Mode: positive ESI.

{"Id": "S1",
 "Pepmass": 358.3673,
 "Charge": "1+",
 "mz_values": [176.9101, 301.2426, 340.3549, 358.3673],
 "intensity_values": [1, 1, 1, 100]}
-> Best ion formula, uncertain: C22H48NO2+. Retention time: 3.5 min. Collision energy 25.

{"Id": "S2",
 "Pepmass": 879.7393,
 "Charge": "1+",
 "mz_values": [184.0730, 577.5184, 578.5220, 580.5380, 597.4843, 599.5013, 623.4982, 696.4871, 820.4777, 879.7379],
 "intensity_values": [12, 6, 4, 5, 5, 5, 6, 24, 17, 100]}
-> Unassigned. Retention time: 3.4 min. Collision energy 25.

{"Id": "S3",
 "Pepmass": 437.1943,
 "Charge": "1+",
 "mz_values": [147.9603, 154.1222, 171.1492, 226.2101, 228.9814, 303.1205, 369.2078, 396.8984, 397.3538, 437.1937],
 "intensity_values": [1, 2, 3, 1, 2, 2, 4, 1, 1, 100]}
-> Composition C24H30NaO6+; not identified further. This scan alone may not settle the call. Retention time: 3.5 min. Collision energy 25.

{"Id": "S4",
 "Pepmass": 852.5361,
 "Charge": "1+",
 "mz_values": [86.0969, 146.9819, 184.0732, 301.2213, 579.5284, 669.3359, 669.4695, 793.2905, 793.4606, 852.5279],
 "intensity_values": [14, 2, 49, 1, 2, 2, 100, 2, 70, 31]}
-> Best ion formula, uncertain: C46H79NO11P+. Another ion of the same compound would help confirm this. Confidence 0.63. Retention time: 3.5 min. Collision energy 25.
Annotated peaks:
669.4695: C34H70O10P+
184.0732: C5H15NO4P+
86.0969: C5H12N+

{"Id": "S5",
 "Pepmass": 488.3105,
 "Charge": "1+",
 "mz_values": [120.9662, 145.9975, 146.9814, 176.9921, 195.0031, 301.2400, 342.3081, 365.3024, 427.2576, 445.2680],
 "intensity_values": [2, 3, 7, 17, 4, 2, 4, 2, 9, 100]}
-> Likely the lipid LPE O-18:1 (C23H48NO6P, [M+Na]+). Confidence 0.72. Retention time: 3.4 min. Collision energy 25.
Annotated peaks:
445.2680: C21H43NaO6P+ (C2H5N lost)
427.2576: C21H41NaO5P+ (C2H7NO lost)
176.9921: C3H7NaO5P+
146.9814: C2H5NaO4P+

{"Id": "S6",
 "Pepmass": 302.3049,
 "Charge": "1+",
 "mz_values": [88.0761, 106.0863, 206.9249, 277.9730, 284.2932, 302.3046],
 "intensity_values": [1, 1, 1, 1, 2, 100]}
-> Composition C18H40NO2+; not identified further. Retention time: 3.5 min. Collision energy 25.

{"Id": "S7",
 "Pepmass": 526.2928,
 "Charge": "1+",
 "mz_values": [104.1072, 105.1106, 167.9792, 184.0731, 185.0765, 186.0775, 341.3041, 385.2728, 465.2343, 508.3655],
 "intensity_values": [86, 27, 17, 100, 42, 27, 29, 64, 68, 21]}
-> Best ion formula, uncertain: C27H45NO7P+. The spectrum may be mixed. Retention time: 3.4 min. Collision energy 25.

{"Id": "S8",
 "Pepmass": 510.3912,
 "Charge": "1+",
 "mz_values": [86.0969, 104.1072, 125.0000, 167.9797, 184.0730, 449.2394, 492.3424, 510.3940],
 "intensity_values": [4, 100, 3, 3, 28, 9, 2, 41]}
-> Likely the lipid LPC O-18:0 (C26H56NO6P, [M+H]+). Confidence 0.75. Retention time: 3.4 min. Collision energy 25.
Annotated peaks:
510.3940: C26H57NO6P+ precursor
184.0730: C5H15NO4P+
104.1072: C5H14NO+

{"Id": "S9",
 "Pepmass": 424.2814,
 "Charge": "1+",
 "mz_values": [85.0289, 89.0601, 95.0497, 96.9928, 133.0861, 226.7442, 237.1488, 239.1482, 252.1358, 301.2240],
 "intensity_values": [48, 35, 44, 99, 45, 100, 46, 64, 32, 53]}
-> Small ions: 133.0861 C6H13O3+, 95.0497 C6H7O+, 89.0601 C4H9O2+, 85.0289 C4H5O2+. Commonly read as 133.0861 (polyethylene glycol unit), 89.0601 (polyethylene glycol unit), though other structures fit. Retention time: 3.5 min. Collision energy 25.

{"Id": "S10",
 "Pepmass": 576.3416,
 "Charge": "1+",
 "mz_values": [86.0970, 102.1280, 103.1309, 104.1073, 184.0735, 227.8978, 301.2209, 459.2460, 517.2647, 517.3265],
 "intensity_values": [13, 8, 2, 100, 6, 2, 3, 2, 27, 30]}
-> A weak lead: LPC 19:0, C27H56NO7P, [M+K]+. Another ion of the same compound would help confirm this. Confidence 0.51. Retention time: 3.5 min. Collision energy 25.
Annotated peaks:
104.1073: C5H14NO+
102.1280: C6H16N+
86.0970: C5H12N+

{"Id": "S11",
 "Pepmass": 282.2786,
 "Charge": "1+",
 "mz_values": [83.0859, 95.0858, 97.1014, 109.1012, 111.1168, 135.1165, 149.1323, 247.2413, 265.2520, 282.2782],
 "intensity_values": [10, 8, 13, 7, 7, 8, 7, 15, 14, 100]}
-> Composition C18H36NO+; not identified further. Likely class: Fatty Acyls. Confidence 1.00. Retention time: 3.4 min. Collision energy 25.
Annotated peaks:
282.2782: C18H36NO+ precursor
265.2520: C18H33O+ (NH3 lost)
149.1323: C11H17+
135.1165: C10H15+
111.1168: C8H15+
109.1012: C8H13+
97.1014: C7H13+
95.0858: C7H11+
83.0859: C6H11+

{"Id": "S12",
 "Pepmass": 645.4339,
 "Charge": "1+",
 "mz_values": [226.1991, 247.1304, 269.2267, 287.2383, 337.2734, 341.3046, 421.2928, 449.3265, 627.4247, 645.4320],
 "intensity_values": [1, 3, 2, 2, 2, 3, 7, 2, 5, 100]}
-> Neutral losses: H2O to 627.4247. Formula candidates: C32H62N4O7P+ (77% of fragment height). Retention time: 3.5 min. Collision energy 25.

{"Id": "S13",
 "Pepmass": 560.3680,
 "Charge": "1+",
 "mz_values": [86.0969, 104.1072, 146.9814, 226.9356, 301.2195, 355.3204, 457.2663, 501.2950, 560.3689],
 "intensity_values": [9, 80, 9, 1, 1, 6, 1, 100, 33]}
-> C27H56NNaO7P+; most likely C27H56NO7P as [M+Na]+. No structure assigned. Confidence 0.97. Retention time: 3.5 min. Collision energy 25.
Annotated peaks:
560.3689: C27H56NNaO7P+ precursor
501.2950: C24H47NaO7P+ (C3H9N lost)
355.3204: C22H43O3+
146.9814: C2H5NaO4P+
104.1072: C5H14NO+
86.0969: C5H12N+

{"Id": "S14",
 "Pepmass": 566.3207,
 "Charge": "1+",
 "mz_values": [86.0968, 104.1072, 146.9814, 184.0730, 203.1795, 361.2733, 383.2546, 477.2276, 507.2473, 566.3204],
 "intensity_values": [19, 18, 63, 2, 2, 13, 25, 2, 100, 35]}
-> Likely the lipid LPC 20:4 (C28H50NO7P, [M+Na]+). Confidence 0.86. Retention time: 3.5 min. Collision energy 25.
Annotated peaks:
566.3204: C28H50NNaO7P+ precursor
507.2473: C25H41NaO7P+ (C3H9N lost)
146.9814: C2H5NaO4P+
104.1072: C5H14NO+
86.0968: C5H12N+

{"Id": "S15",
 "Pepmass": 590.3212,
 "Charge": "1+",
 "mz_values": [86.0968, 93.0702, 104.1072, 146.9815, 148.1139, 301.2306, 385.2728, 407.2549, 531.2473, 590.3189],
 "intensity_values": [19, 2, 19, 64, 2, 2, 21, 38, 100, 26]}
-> Likely the lipid LPC 22:6 (C30H50NO7P, [M+Na]+). Confidence 0.72. Retention time: 3.5 min. Collision energy 25.
Annotated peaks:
590.3189: C30H50NNaO7P+ precursor
531.2473: C27H41NaO7P+ (C3H9N lost)
146.9815: C2H5NaO4P+
104.1072: C5H14NO+
86.0968: C5H12N+

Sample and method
Species: Mus musculus
Acquired on: Thermo Q Exactive Plus Orbitrap
Treatment: 24 h fasting then N-acetylcysteine
Material: liver
Time: 3 h NAC
Method: positive mode, reversed phase C18
Genotype: wild type
Sample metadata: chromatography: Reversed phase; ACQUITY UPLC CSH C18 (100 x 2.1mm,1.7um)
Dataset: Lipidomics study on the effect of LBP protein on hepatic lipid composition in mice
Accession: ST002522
